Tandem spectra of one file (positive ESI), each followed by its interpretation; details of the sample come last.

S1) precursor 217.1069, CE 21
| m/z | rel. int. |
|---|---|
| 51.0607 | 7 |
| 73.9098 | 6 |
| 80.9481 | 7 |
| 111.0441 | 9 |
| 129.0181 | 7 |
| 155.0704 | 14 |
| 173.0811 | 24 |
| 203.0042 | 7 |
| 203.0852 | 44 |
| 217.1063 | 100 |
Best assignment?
Ion formula probably C10H17O5+. A better scan would help confirm this. Eluted at 3.9 min.

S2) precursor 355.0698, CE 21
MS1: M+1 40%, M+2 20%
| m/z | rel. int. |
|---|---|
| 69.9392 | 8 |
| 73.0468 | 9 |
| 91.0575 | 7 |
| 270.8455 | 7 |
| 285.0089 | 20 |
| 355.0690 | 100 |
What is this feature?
Likely siloxane background ion. A better scan would help confirm this. Confidence 0.93. Eluted at 3.9 min.

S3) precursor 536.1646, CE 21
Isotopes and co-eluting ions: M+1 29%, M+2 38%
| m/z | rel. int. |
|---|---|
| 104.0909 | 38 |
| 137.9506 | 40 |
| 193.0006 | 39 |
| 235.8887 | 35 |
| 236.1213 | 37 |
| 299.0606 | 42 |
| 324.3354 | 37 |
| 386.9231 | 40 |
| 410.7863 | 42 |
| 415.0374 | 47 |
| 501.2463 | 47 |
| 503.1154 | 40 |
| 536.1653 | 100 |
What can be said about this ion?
Likely siloxane background ion. A better scan would help confirm this. Confidence 0.93. Eluted at 3.9 min.

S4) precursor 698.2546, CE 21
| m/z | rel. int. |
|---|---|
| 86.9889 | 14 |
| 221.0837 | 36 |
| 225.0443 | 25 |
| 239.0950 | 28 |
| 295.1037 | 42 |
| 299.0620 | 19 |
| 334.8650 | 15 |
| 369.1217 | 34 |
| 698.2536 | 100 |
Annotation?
Likely siloxane background ion. A better scan would help confirm this. Confidence 0.93. Eluted at 3.9 min.

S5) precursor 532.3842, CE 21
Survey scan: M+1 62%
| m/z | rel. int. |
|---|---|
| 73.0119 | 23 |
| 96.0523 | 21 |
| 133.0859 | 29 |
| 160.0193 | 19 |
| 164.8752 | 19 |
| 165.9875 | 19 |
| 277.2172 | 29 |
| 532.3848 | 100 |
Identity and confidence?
Composition C28H54NO8+; not identified further. A better scan would help confirm this. Eluted at 3.9 min.

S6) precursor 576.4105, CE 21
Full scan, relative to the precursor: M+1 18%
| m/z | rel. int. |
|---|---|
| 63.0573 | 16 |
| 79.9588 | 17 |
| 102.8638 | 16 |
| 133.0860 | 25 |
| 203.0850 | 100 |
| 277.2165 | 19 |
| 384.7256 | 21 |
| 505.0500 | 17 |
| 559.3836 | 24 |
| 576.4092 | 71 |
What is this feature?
Ion formula probably C30H58NO9+. The call may need more than this one scan. Confidence 0.68. Eluted at 3.8 min.
Chance of each structure for C30H54O9 [M+NH4]+: Anapoe-X-114, CC(C)(C)CC(C)(C)c1ccc(OCCOCCOCCOCCOCCOCCOCCOCCO)cc1, p=0.28; CCCCCCCCc1ccc(OCCOCCOCCOCCOCCOCCOCCOCCO)cc1, p=0.19; not listed, p=0.53
Peak formulas, by exact mass: 576.4092: precursor; 559.3836: C30H55O9+; 277.2165: C18H29O2+; 203.0850: C16H11+; 133.0860: C6H13O3+

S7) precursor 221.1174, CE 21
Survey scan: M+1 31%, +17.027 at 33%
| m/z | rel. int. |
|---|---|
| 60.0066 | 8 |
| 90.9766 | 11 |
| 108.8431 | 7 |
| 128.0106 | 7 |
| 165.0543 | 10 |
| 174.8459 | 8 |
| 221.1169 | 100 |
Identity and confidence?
Ion formula probably C13H17O3+. Possibly formed in the source. Eluted at 3.8 min.

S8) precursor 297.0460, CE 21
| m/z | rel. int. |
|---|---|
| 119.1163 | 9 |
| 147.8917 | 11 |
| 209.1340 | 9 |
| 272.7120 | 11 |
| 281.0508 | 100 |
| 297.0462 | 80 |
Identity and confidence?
Likely siloxane background ion. A better scan would help confirm this. Confidence 0.93. The spectrum may be mixed. Eluted at 3.8 min.

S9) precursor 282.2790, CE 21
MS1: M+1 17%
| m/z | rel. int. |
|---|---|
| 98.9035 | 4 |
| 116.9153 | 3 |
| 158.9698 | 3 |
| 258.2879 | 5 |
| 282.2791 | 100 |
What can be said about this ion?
Ion formula probably C18H36NO+. Eluted at 3.8 min.

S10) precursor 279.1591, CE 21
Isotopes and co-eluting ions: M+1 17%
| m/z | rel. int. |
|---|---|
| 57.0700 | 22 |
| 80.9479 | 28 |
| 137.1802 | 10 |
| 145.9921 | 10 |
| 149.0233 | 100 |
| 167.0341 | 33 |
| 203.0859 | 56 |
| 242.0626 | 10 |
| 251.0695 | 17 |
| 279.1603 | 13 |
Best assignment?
Ion C16H23O4+, likely [M+H]+ of C16H22O4; structure open. A better scan would help confirm this. Confidence 0.73. Eluted at 3.8 min.
Chance of each structure for C16H22O4 [M+H]+: Diisobutyl phthalate, CC(C)COC(=O)c1ccccc1C(=O)OCC(C)C, p=0.24; O=C1CCC2(CC1)OOC1(O2)C2CC3CC(C2)CC1C3, p=0.03; Octyl hydrogen phthalate, CCCCCCCCOC(=O)c1ccccc1C(=O)O, p=0.03; not listed, p=0.70
Peak formulas, by exact mass: 279.1603: precursor; 167.0341: C8H7O4+; 149.0233: C8H5O3+; 57.0700: C4H9+

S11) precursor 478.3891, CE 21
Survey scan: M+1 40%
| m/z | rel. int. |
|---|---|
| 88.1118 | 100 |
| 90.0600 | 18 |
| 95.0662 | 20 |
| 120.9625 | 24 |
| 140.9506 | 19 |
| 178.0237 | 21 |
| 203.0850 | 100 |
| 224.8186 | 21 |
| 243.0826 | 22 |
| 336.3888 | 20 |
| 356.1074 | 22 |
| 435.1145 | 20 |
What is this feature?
Ion formula probably C29H52NO4+. Eluted at 3.8 min.

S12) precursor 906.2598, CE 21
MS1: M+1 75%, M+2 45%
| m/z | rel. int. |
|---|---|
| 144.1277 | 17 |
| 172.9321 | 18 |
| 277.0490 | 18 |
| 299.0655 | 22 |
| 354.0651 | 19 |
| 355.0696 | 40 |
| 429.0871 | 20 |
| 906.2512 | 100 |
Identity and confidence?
Likely siloxane background ion. A better scan would help confirm this. Confidence 0.93. Eluted at 3.8 min.

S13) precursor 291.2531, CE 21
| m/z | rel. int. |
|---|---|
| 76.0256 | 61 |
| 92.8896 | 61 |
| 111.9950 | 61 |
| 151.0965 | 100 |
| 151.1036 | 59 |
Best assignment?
Ion formula probably C16H35O4+. A better scan would help confirm this. Eluted at 3.8 min.

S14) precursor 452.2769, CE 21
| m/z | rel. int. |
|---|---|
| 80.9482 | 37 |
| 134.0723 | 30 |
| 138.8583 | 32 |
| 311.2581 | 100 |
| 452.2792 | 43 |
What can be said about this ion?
Likely the lipid LPE 16:1 (C21H42NO7P, [M+H]+). Confidence 0.81. Eluted at 3.9 min.
Peak formulas, by exact mass: 452.2792: precursor; 311.2581: C19H35O3+

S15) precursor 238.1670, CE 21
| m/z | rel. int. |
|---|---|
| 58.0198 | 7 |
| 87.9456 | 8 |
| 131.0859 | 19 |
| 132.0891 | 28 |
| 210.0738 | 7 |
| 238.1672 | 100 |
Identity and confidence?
Composition C18H21+; not identified further. The selected precursor is its M+1 isotope peak. Eluted at 3.9 min.

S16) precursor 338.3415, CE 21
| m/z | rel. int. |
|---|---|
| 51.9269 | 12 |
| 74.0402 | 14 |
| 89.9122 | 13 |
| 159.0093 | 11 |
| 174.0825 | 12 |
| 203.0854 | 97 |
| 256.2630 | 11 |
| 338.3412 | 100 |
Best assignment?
Ion formula probably C22H44NO+. A better scan would help confirm this. Much of the strong signal is not assigned to this ion. Eluted at 3.9 min.

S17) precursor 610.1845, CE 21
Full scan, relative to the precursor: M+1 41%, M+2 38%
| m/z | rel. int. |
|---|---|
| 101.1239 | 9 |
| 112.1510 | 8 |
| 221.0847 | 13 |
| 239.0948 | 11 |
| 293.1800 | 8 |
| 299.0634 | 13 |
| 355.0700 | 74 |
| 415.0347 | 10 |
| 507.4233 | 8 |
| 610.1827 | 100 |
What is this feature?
Likely siloxane background ion. Confidence 0.95. Eluted at 3.8 min.

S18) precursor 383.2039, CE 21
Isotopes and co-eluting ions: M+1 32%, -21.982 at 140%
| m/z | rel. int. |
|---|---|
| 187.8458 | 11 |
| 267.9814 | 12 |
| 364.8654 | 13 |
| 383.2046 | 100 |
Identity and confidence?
Composition C18H32NaO7+; not identified further. This ion alone may not settle the call. Eluted at 3.9 min.

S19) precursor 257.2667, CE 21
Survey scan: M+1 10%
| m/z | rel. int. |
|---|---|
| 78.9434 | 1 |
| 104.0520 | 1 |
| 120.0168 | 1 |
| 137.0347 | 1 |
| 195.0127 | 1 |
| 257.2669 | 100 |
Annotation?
Ion formula probably C16H34NO+. The selected precursor is its M+1 isotope peak. Eluted at 3.9 min.

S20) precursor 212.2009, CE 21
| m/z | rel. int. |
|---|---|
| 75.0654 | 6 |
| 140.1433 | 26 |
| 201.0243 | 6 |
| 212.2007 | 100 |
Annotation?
Ion C13H26NO+, likely [M+H]+ of C13H25NO; structure open. Confidence 0.89. Eluted at 3.9 min.
Peak formulas, by exact mass: 212.2007: precursor; 140.1433: C9H18N+

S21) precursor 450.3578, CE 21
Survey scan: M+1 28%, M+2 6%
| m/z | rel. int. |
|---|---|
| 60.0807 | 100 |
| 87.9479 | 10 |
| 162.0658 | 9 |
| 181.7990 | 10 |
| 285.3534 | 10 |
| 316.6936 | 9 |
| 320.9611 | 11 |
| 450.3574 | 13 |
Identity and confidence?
Ion formula probably C27H48NO4+. Confidence 0.51. Eluted at 3.9 min.
Peak formulas, by exact mass: 450.3574: precursor; 60.0807: C3H10N+

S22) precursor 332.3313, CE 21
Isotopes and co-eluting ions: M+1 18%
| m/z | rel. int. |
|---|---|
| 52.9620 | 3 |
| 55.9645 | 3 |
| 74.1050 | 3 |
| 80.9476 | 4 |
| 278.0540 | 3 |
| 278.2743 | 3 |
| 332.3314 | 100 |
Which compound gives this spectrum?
Ion formula probably C23H42N+. A better scan would help confirm this. Eluted at 3.8 min.

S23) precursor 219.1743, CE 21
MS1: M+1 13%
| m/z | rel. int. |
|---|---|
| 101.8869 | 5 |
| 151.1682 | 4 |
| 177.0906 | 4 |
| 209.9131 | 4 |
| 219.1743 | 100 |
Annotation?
Ion formula probably C15H23O+. A better scan would help confirm this. Eluted at 3.8 min.

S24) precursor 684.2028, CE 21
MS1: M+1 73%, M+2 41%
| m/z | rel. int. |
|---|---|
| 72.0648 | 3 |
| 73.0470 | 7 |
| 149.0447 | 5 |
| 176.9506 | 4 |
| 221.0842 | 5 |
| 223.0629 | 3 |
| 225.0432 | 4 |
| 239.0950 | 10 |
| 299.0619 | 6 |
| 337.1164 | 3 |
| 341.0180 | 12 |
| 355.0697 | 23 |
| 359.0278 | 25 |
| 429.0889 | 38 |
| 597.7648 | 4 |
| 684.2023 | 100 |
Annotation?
Likely siloxane background ion. Confidence 0.95. Eluted at 3.8 min.

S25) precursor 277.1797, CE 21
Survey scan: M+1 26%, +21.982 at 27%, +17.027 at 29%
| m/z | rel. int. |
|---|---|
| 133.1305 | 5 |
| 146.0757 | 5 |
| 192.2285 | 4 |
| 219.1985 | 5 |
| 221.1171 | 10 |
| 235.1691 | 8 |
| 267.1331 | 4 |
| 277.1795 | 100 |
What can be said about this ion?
Ion formula probably C17H25O3+. Eluted at 3.9 min.

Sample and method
Species: Homo sapiens; human cytomegalovirus
Mass spectrometer: Thermo Orbitrap Exploris 240
Preparation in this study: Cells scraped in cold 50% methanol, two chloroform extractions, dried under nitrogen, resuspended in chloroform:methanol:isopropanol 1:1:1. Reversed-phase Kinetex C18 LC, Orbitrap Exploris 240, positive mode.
Material: cultured primary fibroblast cells
Time: 72 hours post infection
Treatment: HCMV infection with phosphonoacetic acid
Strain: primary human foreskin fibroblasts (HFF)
Dose: 100 ug/mL
Method: positive mode, reversed phase C18
Title: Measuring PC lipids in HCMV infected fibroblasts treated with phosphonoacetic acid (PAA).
